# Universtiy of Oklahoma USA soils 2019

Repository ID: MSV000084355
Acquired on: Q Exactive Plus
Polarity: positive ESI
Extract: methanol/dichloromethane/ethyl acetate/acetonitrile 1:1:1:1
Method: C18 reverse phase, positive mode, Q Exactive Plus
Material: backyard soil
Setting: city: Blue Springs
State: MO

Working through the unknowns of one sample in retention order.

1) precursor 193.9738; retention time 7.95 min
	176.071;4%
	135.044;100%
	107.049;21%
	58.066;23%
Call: Formula: undetermined. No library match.

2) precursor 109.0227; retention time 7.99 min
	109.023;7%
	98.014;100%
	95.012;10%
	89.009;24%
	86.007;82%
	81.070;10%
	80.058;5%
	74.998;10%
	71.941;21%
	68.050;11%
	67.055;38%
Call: Formula: undetermined. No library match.

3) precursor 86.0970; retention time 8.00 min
	86.097;100% [precursor]
	69.886;16%
	69.070;22% [C5H9+ (NH3 lost)]
	69.034;12%
	58.066;10% [C3H8N+ (C2H4 lost)]
	57.058;3%
Call: Ion C5H12N+, likely [M+H]+ of C5H11N; structure open.
Structure candidates for C5H11N [M+H]+, most likely first: 2-ethyl-2-methylaziridine, CCC1(C)CN1 (0.11); 2-ethyl-3-methylaziridine, CCC1NC1C (0.10); Piperidine, C1CCNCC1 (0.06); 3-methylbut-3-en-2-amine, C=C(C)C(C)N (0.03); none of these (0.70)
